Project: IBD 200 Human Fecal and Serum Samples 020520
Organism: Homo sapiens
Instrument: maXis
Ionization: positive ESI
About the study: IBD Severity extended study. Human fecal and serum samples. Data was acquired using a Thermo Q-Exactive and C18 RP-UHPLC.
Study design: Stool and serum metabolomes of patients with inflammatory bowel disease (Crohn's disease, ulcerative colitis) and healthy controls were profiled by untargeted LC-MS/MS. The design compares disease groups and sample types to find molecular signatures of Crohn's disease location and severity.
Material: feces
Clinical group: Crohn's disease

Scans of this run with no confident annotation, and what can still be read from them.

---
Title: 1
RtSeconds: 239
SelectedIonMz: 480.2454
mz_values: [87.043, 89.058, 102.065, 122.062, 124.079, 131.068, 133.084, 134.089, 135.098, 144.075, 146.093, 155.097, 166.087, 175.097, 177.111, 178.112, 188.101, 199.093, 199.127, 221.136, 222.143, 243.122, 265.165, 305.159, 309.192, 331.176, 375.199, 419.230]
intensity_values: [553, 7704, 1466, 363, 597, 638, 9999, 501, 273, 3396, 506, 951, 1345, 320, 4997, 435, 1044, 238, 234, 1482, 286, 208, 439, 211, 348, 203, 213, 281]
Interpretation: Tentative composition C25H35N3NaO5+. This ion alone may not settle the call.
Annotated peaks: 87.043 = C4H7O2+; 102.065 = C3H8N3O+

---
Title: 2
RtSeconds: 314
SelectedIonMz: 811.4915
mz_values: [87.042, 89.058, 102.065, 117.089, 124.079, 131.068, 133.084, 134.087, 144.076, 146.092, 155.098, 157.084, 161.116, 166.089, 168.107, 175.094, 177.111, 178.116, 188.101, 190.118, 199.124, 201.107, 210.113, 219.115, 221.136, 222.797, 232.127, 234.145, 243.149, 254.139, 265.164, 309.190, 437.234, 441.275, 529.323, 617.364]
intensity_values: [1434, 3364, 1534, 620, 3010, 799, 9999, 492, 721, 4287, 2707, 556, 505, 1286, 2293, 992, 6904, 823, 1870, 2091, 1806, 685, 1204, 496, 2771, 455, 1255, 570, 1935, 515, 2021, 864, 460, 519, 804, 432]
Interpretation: Tentative composition C36H75O19+.
Annotated peaks: 87.042 = C4H7O2+; 89.058 = C4H9O2+; 117.089 = C6H13O2+; 157.084 = C8H13O3+; 161.116 = C8H17O3+; 175.094 = C8H15O4+; 219.115 = C17H15+; 265.164 = C12H25O6+; 309.190 = C14H29O7+; 437.234 = C20H37O10+; 441.275 = C31H37O2+; 529.323 = C24H49O12+; 617.364 = C28H57O14+ (C8H18O5 lost)
Candidates for C36H74O19 [M+H]+, with the chance of each: OCCOCCOCCOCCOCCOCCOCCOCCOCCOCCOCCOCCOCCOCCOCCOCCOCCOCCO 49%; other 51%

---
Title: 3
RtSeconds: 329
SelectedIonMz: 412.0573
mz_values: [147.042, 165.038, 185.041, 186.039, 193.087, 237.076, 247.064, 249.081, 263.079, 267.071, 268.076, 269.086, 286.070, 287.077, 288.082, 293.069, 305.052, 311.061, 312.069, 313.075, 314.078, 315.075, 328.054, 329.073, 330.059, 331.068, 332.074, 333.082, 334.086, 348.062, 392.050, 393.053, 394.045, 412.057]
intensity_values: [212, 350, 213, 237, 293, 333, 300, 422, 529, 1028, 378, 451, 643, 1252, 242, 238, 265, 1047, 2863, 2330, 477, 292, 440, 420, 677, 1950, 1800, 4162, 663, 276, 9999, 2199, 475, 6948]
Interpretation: [M+H]+ of C17H12F3N3O4S, probably Carboxylic acid celecoxib, NS(=O)(=O)c1ccc(-n2nc(C(F)(F)F)cc2-c2ccc(C(=O)O)cc2)cc1. Class: Azoles.
Annotated peaks: 286.070 = C16H13FNOS+ (CF2N2O3 lost); 330.059 = C17H13FNO3S+ (F2N2O lost); 333.082 = C17H12F3N2O2+ from *c1ccc(-n2nc(C(F)(F)F)cc2-c2ccc(C(=O)O)cc2)cc1; 392.050 = C17H12F2N3O4S+ (HF lost); 394.045 = C17H11F3N3O3S+ (H2O lost); 412.057 = C17H13F3N3O4S+ (precursor)
Candidates for C17H12F3N3O4S [M+H]+, with the chance of each: Carboxylic acid celecoxib, NS(=O)(=O)c1ccc(-n2nc(C(F)(F)F)cc2-c2ccc(C(=O)O)cc2)cc1 82%; other 18%

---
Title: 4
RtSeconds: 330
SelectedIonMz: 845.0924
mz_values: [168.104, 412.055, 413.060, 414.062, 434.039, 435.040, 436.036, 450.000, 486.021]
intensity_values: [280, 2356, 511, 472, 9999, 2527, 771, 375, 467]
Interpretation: Tentative composition C34H24F6N6NaO8S2+.

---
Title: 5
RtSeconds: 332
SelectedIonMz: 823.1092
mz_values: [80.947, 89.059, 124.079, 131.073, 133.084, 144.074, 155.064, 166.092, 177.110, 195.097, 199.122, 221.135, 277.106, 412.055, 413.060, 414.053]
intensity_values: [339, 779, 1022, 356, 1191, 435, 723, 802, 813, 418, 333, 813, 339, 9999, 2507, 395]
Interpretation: Tentative composition C34H25F6N6O8S2+. This ion alone may not settle the call.

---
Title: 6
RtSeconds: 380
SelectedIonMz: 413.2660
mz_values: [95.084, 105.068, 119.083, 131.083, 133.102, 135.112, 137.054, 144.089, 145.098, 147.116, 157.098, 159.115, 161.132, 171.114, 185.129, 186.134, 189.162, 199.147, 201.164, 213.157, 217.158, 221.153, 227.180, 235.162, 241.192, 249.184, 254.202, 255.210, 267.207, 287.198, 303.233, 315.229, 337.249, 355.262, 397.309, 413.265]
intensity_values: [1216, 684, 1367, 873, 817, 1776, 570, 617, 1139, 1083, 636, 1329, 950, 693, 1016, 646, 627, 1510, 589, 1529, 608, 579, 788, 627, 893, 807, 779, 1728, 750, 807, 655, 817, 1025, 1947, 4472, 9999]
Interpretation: Tentative composition C24H38NaO4+. Class: Steroids and steroid derivatives.
Annotated peaks: 147.116 = C11H15+; 159.115 = C12H15+; 161.132 = C12H17+; 189.162 = C14H21+; 199.147 = C15H19+; 201.164 = C15H21+; 217.158 = C15H21O+ (C9H17NaO3 lost); 227.180 = C17H23+ (C7H15NaO4 lost); 235.162 = C13H24NaO2+ (C11H14O2 lost); 249.184 = C16H25O2+ (C8H13NaO2 lost); 255.210 = C19H27+ (C5H11NaO4 lost); 413.265 = C24H38NaO4+ (precursor)
